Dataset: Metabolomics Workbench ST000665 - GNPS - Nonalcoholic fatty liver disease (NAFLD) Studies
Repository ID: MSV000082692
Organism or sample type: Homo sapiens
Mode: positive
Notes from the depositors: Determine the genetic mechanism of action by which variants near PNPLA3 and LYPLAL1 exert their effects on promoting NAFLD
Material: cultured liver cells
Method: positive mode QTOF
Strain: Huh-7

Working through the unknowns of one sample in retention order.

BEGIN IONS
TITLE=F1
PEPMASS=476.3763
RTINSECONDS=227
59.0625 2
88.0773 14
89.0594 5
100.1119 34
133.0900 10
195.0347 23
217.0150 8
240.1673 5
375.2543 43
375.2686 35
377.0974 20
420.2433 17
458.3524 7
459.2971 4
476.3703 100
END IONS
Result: Fragments with one fitting formula: 100.1119 C6H14N+, 89.0594 C4H9O2+. No formula scored well. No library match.

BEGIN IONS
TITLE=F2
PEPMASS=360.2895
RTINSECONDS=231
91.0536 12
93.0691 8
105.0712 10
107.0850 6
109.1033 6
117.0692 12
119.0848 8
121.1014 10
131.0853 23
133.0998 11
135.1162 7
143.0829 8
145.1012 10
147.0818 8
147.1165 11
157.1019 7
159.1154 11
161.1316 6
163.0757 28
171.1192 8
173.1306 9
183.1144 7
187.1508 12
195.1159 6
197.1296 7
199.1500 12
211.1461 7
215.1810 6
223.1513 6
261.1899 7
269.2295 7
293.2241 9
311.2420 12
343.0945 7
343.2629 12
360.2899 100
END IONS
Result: The ion is C23H38NO2+.

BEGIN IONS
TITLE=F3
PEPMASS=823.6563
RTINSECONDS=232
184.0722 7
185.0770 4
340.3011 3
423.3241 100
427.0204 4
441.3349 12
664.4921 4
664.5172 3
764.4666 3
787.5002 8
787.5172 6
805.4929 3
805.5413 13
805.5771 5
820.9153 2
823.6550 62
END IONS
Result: Tentative composition C54H88NaO4+. A better scan would help confirm this.

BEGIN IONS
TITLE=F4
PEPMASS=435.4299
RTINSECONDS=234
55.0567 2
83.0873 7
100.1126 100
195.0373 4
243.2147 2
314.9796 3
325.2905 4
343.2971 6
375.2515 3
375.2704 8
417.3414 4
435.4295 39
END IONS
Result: Fragments with one fitting formula: 100.1126 C6H14N+. Ranked ion formulas (unconfirmed): C28H55N2O+ (27% of fragment height). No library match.

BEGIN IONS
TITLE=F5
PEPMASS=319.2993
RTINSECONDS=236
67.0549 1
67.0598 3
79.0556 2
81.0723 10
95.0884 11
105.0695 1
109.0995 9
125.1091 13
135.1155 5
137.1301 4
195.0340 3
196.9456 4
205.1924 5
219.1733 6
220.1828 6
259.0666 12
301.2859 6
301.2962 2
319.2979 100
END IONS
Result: Tentative composition C22H39O+. A better scan would help confirm this.

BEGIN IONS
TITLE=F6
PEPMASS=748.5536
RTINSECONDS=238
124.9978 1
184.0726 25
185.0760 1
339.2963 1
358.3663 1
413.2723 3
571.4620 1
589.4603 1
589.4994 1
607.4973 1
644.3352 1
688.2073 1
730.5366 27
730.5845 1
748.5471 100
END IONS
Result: Tentative composition C40H79NO9P+.
Fragment ions: m/z 184.0726 C5H15NO4P+; m/z 589.4603 C33H66O6P+; m/z 607.4973 C37H67O6+; m/z 730.5366 C40H77NO8P+ (loss of H2O); m/z 748.5471 C40H79NO9P+ precursor

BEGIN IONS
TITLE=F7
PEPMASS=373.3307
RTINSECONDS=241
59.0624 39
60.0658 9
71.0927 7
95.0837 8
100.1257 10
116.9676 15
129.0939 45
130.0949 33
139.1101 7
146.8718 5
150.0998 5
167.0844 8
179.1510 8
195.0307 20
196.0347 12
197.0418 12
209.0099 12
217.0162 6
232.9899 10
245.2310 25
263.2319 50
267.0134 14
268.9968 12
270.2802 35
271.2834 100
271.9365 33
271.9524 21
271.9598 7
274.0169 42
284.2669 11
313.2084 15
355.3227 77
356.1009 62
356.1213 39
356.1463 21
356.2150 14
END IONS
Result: Tentative composition C22H45O4+.

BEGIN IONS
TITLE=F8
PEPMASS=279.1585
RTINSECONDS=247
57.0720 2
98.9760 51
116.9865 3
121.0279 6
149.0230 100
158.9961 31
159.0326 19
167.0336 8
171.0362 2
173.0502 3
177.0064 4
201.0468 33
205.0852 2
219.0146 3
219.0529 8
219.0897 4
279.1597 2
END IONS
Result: Tentative composition C16H23O4+. May be an in-source fragment.

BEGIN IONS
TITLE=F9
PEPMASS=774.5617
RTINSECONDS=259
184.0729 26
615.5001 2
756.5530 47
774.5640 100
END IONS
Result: Likely the lipid PC 34:2;O (C42H80NO9P, [M+H]+).
Fragment ions: m/z 184.0729 C5H15NO4P+; m/z 756.5530 C42H79NO8P+ (loss of H2O); m/z 774.5640 C42H81NO9P+ precursor

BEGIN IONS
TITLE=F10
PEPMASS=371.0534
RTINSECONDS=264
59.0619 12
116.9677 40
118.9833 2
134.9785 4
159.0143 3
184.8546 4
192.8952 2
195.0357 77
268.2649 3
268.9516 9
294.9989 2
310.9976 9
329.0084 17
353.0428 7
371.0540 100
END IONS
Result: Reads as metal adduct ion.

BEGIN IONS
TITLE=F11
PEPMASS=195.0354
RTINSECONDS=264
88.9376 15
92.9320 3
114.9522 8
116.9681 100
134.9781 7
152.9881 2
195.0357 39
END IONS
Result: Reads as inorganic or metal-containing ion.

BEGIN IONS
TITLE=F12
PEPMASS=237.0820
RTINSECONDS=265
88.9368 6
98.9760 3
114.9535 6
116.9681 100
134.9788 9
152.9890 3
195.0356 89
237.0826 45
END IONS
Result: Likely calcium adduct ion: CaC8H21O3S+.

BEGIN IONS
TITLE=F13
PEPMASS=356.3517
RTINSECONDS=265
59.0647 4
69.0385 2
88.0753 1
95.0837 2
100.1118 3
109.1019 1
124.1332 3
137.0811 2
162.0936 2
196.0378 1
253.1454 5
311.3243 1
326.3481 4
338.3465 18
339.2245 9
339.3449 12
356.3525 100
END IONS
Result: Tentative composition C22H46NO2+.

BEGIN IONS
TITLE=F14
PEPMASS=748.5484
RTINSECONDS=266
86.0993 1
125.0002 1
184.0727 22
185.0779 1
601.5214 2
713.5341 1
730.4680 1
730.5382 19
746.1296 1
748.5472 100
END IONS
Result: Tentative composition C40H79NO9P+.
Fragment ions: m/z 125.0002 C2H6O4P+; m/z 184.0727 C5H15NO4P+; m/z 601.5214 C39H69O4+; m/z 730.5382 C40H77NO8P+ (loss of H2O); m/z 748.5472 C40H79NO9P+ precursor

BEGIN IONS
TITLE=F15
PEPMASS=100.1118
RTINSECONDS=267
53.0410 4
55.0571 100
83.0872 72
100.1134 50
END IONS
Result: Tentative composition C6H14N+. A better scan would help confirm this.
